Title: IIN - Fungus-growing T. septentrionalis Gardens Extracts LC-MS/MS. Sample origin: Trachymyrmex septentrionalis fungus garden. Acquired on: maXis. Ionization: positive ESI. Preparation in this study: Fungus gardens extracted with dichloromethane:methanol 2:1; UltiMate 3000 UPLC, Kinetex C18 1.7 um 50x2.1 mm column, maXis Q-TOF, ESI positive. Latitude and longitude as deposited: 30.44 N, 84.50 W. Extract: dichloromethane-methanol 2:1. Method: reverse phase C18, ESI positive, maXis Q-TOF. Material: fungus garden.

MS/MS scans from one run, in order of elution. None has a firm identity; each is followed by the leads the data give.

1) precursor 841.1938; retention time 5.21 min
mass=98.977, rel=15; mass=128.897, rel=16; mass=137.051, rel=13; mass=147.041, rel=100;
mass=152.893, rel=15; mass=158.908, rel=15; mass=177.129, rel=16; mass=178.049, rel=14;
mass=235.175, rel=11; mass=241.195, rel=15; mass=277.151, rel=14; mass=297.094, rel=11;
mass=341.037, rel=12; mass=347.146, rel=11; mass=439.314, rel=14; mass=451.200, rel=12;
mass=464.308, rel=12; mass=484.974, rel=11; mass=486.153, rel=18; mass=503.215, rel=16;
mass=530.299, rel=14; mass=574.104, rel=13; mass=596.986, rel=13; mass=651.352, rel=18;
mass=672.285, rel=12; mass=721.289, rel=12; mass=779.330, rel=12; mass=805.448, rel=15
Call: Tentative composition C43H37O18+. A better scan would help confirm this. Some main peaks are unassigned, so the spectrum may be mixed.

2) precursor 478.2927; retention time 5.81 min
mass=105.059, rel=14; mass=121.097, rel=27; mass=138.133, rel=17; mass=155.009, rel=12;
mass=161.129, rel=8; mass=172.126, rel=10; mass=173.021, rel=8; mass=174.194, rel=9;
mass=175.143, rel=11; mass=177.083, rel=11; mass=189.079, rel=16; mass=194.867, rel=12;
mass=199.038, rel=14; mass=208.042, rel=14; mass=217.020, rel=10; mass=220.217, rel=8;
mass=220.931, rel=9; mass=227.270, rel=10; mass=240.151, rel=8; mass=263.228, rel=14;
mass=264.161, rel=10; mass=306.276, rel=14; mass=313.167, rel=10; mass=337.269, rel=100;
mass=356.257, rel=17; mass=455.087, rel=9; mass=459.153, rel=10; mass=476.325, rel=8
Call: The ion is C23H45NO7P+. A better scan would help confirm this.

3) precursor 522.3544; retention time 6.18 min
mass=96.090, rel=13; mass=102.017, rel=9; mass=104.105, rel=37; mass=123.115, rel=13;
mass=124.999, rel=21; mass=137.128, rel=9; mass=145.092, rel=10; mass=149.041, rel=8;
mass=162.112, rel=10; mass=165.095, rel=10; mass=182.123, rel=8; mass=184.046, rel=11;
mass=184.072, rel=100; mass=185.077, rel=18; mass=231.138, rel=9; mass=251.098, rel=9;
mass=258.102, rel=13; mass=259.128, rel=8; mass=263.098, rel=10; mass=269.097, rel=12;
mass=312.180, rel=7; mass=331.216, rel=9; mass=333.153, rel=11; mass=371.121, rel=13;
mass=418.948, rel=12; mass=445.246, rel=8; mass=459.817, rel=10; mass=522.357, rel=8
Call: The ion is C26H53NO7P+.

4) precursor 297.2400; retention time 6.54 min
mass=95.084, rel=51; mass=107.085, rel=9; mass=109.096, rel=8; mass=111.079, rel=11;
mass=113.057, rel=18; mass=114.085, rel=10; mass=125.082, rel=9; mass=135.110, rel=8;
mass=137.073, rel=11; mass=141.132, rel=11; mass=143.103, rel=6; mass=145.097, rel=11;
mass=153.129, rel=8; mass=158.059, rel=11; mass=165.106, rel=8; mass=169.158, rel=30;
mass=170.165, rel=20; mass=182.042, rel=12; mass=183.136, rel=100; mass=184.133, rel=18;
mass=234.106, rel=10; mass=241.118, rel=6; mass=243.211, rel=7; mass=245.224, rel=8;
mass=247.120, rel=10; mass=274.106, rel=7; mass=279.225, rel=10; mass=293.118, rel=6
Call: Tentative composition C18H33O3+. The call may need more than this one scan. Some main peaks are unassigned, so the spectrum may be mixed.

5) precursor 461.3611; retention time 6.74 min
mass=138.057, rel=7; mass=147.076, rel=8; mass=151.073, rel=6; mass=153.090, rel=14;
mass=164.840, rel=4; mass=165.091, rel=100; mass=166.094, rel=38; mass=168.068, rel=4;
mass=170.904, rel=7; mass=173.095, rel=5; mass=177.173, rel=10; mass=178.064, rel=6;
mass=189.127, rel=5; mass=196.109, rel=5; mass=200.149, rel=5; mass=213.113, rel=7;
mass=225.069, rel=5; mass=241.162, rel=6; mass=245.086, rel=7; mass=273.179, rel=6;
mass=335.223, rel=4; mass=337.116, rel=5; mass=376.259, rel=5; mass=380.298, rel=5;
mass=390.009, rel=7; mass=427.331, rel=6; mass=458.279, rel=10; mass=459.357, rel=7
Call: Fragment formulas: 165.091 C10H13O2+, 153.090 C9H13O2+. Tentative composition C29H49O4+. Confidence 0.59.
Chance of each structure for C29H48O4 [M+H]+: 13'-carboxy-alpha-tocopherol, Cc1c(C)c2c(c(C)c1O)CCC(C)(CCCC(C)CCCC(C)CCCC(C)C(=O)O)O2 (0.23) | Cc1c(O)cc2c(c1C)OC(C)(CCCC(C)C(CCC(C)CCCC(C)C)C(=O)O)CC2 (0.05) | something else (0.72)

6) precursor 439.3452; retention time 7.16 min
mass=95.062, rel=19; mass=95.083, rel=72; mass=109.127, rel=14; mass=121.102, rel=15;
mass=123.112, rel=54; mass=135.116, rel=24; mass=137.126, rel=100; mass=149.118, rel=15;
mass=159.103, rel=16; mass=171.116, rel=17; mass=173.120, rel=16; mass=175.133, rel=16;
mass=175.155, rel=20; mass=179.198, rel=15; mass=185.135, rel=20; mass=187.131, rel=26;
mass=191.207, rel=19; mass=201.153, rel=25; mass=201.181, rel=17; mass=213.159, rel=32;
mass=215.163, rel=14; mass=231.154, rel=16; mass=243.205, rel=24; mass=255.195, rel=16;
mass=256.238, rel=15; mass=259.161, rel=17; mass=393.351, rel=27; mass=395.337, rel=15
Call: Fragments with one fitting formula: 149.118 C7H17O3+, 121.102 C9H13+.

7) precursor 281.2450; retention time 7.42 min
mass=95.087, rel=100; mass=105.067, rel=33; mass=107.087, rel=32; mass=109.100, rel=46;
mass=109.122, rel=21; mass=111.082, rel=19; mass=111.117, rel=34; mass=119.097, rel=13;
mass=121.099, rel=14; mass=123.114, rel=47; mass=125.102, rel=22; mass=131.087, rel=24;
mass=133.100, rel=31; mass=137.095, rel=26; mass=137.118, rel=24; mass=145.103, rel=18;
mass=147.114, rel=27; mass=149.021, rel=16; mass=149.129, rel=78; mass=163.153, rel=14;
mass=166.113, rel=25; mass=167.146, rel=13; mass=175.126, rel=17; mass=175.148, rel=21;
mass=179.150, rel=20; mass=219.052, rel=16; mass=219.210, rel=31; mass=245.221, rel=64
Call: Fragments: 111.117 C8H15+, 109.100 C8H13+, 107.087 C8H11+. Tentative composition C18H33O2+. Some main peaks are unassigned, so the spectrum may be mixed.

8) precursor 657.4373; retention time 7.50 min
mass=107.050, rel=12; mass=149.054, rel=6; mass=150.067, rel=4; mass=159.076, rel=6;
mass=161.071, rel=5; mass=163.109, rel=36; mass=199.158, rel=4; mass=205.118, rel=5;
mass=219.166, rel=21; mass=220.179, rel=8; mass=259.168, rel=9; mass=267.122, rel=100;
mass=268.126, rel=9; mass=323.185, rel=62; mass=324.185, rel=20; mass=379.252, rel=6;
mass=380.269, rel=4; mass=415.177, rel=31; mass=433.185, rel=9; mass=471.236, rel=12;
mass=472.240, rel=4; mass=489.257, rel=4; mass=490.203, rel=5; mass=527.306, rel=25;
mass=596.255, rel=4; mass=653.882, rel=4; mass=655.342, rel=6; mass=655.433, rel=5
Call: [M+H]+ of C39H60O8; best candidate, uncertain: CC(C)(C)c1cc(CCC(=O)OCC(CO)(CO)COC(=O)CCc2cc(C(C)(C)C)c(O)c(C(C)(C)C)c2)cc(C(C)(C)C)c1O. Likely class: Benzene and substituted derivatives. Confidence 0.61.
Chance of each structure for C39H60O8 [M+H]+: CC(C)(C)c1cc(CCC(=O)OCC(CO)(CO)COC(=O)CCc2cc(C(C)(C)C)c(O)c(C(C)(C)C)c2)cc(C(C)(C)C)c1O (0.61) | CC(C)(C)c1cc(CCC(=O)OCC(C)(COC(=O)CCc2cc(C(C)(C)C)c(O)c(C(C)(C)C)c2)C(O)O)cc(C(C)(C)C)c1O (0.07) | something else (0.32)

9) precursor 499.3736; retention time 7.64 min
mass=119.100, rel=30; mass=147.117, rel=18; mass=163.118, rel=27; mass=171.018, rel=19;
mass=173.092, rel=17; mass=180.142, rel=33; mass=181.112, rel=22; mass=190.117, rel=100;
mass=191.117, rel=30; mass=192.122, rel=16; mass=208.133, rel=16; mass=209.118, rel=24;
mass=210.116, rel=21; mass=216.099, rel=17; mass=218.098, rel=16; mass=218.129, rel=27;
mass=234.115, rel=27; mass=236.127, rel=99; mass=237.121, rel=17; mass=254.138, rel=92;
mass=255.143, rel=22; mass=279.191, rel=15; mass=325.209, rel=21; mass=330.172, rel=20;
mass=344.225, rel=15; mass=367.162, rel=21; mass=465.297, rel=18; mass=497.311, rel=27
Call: Tentative composition C27H51N2O6+. This ion alone may not settle the call.

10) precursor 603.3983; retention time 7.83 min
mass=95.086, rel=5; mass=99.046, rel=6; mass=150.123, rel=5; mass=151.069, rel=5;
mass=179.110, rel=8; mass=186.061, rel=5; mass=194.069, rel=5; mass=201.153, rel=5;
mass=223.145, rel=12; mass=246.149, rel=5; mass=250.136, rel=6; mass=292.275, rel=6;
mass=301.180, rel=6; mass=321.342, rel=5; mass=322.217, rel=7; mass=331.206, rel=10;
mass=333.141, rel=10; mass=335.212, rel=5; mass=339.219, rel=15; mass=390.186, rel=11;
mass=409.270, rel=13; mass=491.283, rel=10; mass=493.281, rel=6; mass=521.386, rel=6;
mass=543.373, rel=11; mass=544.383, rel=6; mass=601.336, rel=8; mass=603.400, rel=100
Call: Fragments with one fitting formula: 150.123 C5H16N3O2+, 95.086 C7H11+.

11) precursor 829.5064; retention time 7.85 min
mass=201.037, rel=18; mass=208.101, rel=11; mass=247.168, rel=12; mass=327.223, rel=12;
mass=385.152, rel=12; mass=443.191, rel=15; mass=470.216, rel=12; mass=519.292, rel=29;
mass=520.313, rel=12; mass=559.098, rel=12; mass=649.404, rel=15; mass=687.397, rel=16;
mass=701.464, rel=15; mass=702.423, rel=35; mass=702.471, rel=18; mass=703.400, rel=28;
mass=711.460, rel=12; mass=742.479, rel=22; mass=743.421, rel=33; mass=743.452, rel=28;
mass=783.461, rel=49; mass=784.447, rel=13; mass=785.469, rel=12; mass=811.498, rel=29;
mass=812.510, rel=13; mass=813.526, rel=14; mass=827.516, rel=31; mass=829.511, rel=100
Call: Neutral losses: H2O to 811.498, C2H7N to 784.447, C2H6O to 783.461.

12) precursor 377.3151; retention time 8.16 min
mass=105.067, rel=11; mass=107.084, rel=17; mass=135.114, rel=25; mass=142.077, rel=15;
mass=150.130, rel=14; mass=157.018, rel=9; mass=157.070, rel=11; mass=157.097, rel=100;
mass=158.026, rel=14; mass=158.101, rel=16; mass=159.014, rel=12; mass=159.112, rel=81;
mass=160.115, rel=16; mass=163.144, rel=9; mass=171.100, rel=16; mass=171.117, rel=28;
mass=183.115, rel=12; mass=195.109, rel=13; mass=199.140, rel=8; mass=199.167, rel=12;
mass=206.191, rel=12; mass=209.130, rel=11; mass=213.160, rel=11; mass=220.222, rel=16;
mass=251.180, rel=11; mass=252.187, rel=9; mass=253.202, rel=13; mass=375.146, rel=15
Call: Fragments with one fitting formula: 171.117 C13H15+. Formula candidates: C23H41N2O2+ (score 0.31, explains 49%).

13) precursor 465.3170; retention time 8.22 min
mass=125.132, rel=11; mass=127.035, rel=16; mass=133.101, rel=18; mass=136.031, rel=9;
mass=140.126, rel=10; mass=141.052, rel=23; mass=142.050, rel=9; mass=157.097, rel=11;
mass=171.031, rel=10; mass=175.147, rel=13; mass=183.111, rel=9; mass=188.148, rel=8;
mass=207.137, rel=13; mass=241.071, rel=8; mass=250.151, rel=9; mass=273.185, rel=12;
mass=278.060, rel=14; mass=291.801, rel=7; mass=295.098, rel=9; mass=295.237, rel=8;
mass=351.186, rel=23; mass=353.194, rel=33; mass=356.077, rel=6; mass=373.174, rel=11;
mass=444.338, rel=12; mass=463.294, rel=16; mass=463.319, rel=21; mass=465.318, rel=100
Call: Fragments with one fitting formula: 142.050 C6H8NO3+, 133.101 C10H13+, 125.132 C9H17+.

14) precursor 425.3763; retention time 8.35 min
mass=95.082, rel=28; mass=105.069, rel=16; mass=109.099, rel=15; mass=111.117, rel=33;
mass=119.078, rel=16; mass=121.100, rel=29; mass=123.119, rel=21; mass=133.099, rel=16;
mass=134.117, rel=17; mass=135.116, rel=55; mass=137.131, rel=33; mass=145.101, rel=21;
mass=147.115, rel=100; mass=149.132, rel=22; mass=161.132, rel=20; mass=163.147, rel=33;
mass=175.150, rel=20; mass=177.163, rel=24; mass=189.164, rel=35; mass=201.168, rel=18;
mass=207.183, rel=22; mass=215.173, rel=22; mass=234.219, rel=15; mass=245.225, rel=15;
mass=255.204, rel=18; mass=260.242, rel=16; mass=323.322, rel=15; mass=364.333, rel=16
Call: The ion is C30H49O+. Some main peaks are unassigned, so the spectrum may be mixed.

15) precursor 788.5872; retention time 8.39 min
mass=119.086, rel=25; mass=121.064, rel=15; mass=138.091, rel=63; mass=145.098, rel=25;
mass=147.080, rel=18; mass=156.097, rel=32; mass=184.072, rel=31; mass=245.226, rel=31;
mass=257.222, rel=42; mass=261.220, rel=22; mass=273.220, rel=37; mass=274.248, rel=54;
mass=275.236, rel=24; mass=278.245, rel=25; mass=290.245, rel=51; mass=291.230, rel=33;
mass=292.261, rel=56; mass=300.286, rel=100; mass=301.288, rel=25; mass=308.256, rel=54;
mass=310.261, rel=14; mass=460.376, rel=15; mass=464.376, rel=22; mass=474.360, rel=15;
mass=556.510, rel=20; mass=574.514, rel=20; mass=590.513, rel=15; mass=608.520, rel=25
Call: Neutral losses: C6H12O6 to 608.520. Fragments with one fitting formula: 119.086 C9H11+.
